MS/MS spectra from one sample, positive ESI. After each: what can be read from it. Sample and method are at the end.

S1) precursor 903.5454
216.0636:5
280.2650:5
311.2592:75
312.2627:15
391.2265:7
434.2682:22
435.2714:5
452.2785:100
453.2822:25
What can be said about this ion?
Tentative composition C42H85N2O14P2+. Confidence 0.82. RT = 6.1 min.
Annotated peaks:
- 216.0636 C5H15NO6P+
- 280.2650 C18H34NO+

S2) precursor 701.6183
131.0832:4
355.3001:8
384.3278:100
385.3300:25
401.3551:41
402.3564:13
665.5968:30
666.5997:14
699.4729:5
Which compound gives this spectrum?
Tentative composition C44H81N2O4+. Class: Fatty Acyls. Confidence 0.67. RT = 9.1 min.
Ranked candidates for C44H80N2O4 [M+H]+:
- 0.28 CCCCCCC(O)CCCCCCCCCCC(=O)NCc1cccc(CNC(=O)CCCCCCCCCCC(O)CCCCCC)c1
- 0.17 CCCCCCC(O)CCCCCCCCCCC(=O)NCc1ccc(CNC(=O)CCCCCCCCCCC(O)CCCCCC)cc1
- 0.03 CCCCCCCC(O)CCCCCCCCCC(=O)NCc1cccc(CNC(=O)CCCCCCCCCC(O)CCCCCCC)c1
- 0.52 none of these
Annotated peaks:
- 355.3001 C25H39O+
- 384.3278 C26H42NO+
- 665.5968 C44H77N2O2+

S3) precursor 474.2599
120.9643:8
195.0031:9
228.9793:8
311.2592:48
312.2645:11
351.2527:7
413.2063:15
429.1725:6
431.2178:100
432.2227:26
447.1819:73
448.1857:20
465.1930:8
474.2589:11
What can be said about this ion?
Tentatively the lipid LPE 16:1 (C21H42NO7P, [M+Na]+). Confidence 0.53. RT = 6.1 min.
Annotated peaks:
- 195.0031 C3H9NaO6P+
- 311.2592 C19H35O3+
- 413.2063 C19H35NaO6P+
- 431.2178 C19H37NaO7P+
- 474.2589 C21H42NNaO7P+ precursor

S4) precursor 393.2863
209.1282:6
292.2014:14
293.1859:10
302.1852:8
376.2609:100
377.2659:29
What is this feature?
[M+NH4]+ of C21H33N3O3; best candidate, uncertain: CC(C)(C)C(=O)Nc1cc(NC(=O)C(C)(C)C)cc(NC(=O)C(C)(C)C)c1. Class: Benzene and substituted derivatives. Confidence 0.67. RT = 5.6 min.
Ranked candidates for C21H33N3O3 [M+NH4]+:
- 0.67 CC(C)(C)C(=O)Nc1cc(NC(=O)C(C)(C)C)cc(NC(=O)C(C)(C)C)c1
- 0.05 N-[3,5-bis(2-methylbutanoylamino)phenyl]-2-methylbutanamide, CCC(C)C(=O)Nc1cc(NC(=O)C(C)CC)cc(NC(=O)C(C)CC)c1
- 0.28 none of these
Annotated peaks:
- 209.1282 C11H17N2O2+
- 292.2014 C16H26N3O2+
- 293.1859 C16H25N2O3+
- 376.2609 C21H34N3O3+

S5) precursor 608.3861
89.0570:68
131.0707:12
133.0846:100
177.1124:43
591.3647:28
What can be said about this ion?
Composition C26H58NO14+; not identified further. This scan alone may not settle the call. RT = 3.4 min

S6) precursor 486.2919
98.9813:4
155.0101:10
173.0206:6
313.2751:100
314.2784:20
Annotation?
Likely the lipid LPG 16:0 (C22H45O9P, [M+H]+). The selected precursor is its M+1 isotope peak. Confidence 0.80. RT = 6.7 min

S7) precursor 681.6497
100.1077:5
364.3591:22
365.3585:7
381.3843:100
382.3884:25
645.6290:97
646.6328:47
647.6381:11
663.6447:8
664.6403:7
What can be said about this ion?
[M+H]+ of C42H84N2O4; a weak lead is CCCCCCC(O)CCCCCCCCCCC(=O)NCCCCCCNC(=O)CCCCCCCCCCC(O)CCCCCC or something close to it. Class: Fatty Acyls. Confidence 0.51. RT = 9.1 min.
Ranked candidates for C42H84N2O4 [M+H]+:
- 0.51 CCCCCCC(O)CCCCCCCCCCC(=O)NCCCCCCNC(=O)CCCCCCCCCCC(O)CCCCCC
- 0.04 CCCCCCCCC(O)CCCCCCCCC(=O)NCCCCCCNC(=O)CCCCCCCCC(O)CCCCCCCC
- 0.45 none of these
Annotated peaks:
- 364.3591 C24H46NO+
- 381.3843 C24H49N2O+
- 645.6290 C42H81N2O2+

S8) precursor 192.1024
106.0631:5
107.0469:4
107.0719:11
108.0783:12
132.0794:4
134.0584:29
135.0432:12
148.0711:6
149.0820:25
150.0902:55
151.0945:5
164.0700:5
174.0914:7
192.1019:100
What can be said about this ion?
Tentative composition C11H14NO2+. The call may need more than this one scan. Confidence 0.83. RT = 2.4 min.
Annotated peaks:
- 107.0719 C7H9N+•
- 135.0432 C8H7O2+
- 150.0902 C9H12NO+
- 164.0700 C9H10NO2+
- 174.0914 C11H12NO+
- 192.1019 C11H14NO2+ precursor

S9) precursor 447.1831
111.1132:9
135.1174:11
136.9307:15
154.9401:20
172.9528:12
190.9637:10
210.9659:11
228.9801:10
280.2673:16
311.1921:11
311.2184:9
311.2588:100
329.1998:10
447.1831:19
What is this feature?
Small ions: 135.1174 C10H15+. RT = 6.0 min

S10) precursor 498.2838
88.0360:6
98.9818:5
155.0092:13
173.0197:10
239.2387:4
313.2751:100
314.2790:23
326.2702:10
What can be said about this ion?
Composition C22H45NO9P+; not identified further. Class: Glycerophospholipids. This scan alone may not settle the call. Confidence 0.93. RT = 6.4 min.
Annotated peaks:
- 313.2751 C19H37O3+
- 326.2702 C19H36NO3+

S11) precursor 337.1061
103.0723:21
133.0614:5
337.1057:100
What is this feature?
Tentative composition C18H18NaO5+. This scan alone may not settle the call. RT = 6.0 min

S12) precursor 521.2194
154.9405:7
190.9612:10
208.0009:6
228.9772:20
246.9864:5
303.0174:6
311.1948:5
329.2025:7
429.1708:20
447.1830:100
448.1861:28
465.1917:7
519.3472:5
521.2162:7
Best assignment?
Formula candidates: C25H38NaO8S+, score 0.09. RT = 6.2 min

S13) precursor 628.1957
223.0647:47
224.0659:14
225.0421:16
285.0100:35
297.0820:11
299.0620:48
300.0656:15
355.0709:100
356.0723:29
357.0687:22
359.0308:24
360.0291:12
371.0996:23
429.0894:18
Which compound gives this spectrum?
Reads as siloxane background ion. Confidence 0.95. RT = 9.0 min

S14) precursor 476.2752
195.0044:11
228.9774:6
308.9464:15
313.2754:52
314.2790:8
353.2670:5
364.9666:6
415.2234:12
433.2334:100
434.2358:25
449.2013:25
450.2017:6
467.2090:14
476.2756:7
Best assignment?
Tentatively the lipid LPE 16:0 (C21H44NO7P, [M+Na]+). Confidence 0.59. RT = 6.5 min.
Annotated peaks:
- 313.2754 C19H37O3+
- 353.2670 C19H38NaO4+
- 415.2234 C19H37NaO6P+
- 433.2334 C19H39NaO7P+
- 476.2756 C21H44NNaO7P+ precursor

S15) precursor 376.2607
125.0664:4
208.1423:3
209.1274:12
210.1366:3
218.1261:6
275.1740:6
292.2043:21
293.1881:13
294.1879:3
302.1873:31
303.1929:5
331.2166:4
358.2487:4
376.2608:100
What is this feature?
[M+H]+ of C21H33N3O3; best candidate, uncertain: CC(C)(C)C(=O)Nc1cc(NC(=O)C(C)(C)C)cc(NC(=O)C(C)(C)C)c1. Class: Benzene and substituted derivatives. Confidence 0.70. RT = 5.6 min.
Ranked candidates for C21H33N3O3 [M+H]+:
- 0.70 CC(C)(C)C(=O)Nc1cc(NC(=O)C(C)(C)C)cc(NC(=O)C(C)(C)C)c1
- 0.30 none of these
Annotated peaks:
- 209.1274 C11H17N2O2+
- 210.1366 C11H18N2O2+•
- 275.1740 C16H23N2O2+
- 358.2487 C21H32N3O2+
- 376.2608 C21H34N3O3+ precursor

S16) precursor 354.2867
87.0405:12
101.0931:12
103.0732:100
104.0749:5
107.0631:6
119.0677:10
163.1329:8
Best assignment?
Composition C17H40NO6+; not identified further. This scan alone may not settle the call. Some main peaks are unassigned, so the spectrum may be mixed. RT = 6.0 min

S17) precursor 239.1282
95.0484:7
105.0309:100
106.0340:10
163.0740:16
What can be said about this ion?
Tentative composition C13H19O4+. Another ion of the same compound would help confirm this. Some main peaks are unassigned, so the spectrum may be mixed. RT = 4.6 min

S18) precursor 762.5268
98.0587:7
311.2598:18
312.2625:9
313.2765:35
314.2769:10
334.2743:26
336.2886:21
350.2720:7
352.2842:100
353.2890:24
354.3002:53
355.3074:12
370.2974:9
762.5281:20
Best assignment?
[M+H]+ of C40H76NO10P; a weak lead is CCCCCCCCC=CCCCCCCCC(=O)NC(COP(=O)(O)OCC(O)COC(=O)CCCCCCCCCCCCCCC)C(=O)O or something close to it. Confidence 0.57. RT = 9.1 min.
Ranked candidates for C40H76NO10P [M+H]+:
- 0.57 CCCCCCCCC=CCCCCCCCC(=O)NC(COP(=O)(O)OCC(O)COC(=O)CCCCCCCCCCCCCCC)C(=O)O
- 0.43 none of these
Annotated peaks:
- 313.2765 C22H35N+•
- 334.2743 C21H36NO2+
- 336.2886 C21H38NO2+
- 352.2842 C21H38NO3+
- 354.3002 C21H40NO3+
- 762.5281 C40H77NO10P+ precursor

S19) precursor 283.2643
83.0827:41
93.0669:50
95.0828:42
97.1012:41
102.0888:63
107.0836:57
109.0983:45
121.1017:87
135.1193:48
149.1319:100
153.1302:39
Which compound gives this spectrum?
Tentative composition C18H35O2+. This scan alone may not settle the call. Some main peaks are unassigned, so the spectrum may be mixed. RT = 8.5 min

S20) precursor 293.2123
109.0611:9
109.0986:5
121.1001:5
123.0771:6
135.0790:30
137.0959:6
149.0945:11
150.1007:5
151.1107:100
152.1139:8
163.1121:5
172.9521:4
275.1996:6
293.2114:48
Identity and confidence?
Formula candidates: C18H29O3+, score 0.91. Under C18H29O3+: fragments: 275.1996 C18H27O2+, 163.1121 C11H15O+, 151.1107 C10H15O+, 137.0959 C9H13O+, 121.1001 C9H13+. RT = 6.0 min

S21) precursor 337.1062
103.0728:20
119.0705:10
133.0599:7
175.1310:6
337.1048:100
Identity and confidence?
Tentative composition C18H18NaO5+. This scan alone may not settle the call. RT = 6.0 min

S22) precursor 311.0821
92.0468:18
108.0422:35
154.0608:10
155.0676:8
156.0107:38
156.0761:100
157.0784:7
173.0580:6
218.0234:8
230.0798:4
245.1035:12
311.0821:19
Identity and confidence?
Likely Sulfadimethoxine, COc1cc(NS(=O)(=O)c2ccc(N)cc2)nc(OC)n1 (C12H14N4O4S, [M+H]+). Confidence 0.79. RT = 3.9 min.
Ranked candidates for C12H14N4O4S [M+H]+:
- 0.79 Sulfadimethoxine, COc1cc(NS(=O)(=O)c2ccc(N)cc2)nc(OC)n1
- 0.09 sulphamoprine, COc1cc(OC)nc(NS(=O)(=O)c2ccc(N)cc2)n1
- 0.05 Sulfadoxine, COc1ncnc(NS(=O)(=O)c2ccc(N)cc2)c1OC
- 0.07 none of these
Annotated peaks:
- 154.0608 C6H8N3O2+ (*Nc1cc(OC)nc(OC)n1)
- 156.0107 C6H6NO2S+ (*S(=O)(=O)c1ccc(N)cc1)
- 156.0761 C6H10N3O2+ (*Nc1cc(OC)nc(OC)n1)
- 218.0234 C6H8N3O4S+ (*S(=O)(=O)Nc1cc(OC)nc(OC)n1)
- 245.1035 C12H13N4O2+
- 311.0821 C12H15N4O4S+ precursor

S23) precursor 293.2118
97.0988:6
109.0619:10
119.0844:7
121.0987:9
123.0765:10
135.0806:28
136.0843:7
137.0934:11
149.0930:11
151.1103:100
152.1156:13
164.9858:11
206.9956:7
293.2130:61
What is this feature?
Small ions: 135.0806 C9H11O+. RT = 7.0 min

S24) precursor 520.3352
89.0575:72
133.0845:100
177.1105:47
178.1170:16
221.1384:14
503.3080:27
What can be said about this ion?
Composition C22H50NO12+; not identified further. This scan alone may not settle the call. RT = 3.2 min

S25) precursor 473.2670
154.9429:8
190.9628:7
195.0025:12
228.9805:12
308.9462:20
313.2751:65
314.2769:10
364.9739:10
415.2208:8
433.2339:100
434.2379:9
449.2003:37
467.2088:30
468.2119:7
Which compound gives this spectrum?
Tentative composition C22H43NaO7P+. Another ion of the same compound would help confirm this. RT = 6.5 min

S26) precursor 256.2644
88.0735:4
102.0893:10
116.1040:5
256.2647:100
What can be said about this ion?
Composition C16H34NO+; not identified further. RT = 7.8 min

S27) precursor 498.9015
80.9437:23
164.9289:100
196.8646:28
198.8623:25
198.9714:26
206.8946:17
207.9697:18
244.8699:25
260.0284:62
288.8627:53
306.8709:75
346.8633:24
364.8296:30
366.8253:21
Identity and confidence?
Reads as inorganic or metal-containing ion. Confidence 0.80. RT = 0.3 min

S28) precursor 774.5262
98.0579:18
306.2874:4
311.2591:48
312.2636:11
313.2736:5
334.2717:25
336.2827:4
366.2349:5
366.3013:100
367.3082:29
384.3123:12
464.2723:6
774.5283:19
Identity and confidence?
[M+H]+ of C41H76NO10P; probably CCCCCCC=CCCCCCCCC(=O)OCC(O)COP(=O)(O)OCC(NC(=O)CCCCCCCC=CCCCCCCCCC)C(=O)O or a near isomer. Confidence 0.72. RT = 9.1 min.
Ranked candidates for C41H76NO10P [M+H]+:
- 0.72 CCCCCCC=CCCCCCCCC(=O)OCC(O)COP(=O)(O)OCC(NC(=O)CCCCCCCC=CCCCCCCCCC)C(=O)O
- 0.28 none of these
Annotated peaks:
- 311.2591 C19H35O3+
- 313.2736 C19H37O3+
- 366.3013 C22H40NO3+
- 384.3123 C22H42NO4+
- 774.5283 C41H77NO10P+ precursor

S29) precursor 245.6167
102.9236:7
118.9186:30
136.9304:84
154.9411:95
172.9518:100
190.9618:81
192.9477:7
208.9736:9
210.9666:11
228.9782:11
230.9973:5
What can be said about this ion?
Reads as inorganic or metal-containing ion. Confidence 0.80. RT = 5.9 min

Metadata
Species: Leptospira
Acquired on: maXis
Sample metadata: method: C18 LC-MS/MS positive mode, maXis; strain: V10; medium: medium with vitamin B12
Title: Leptospira-media-test
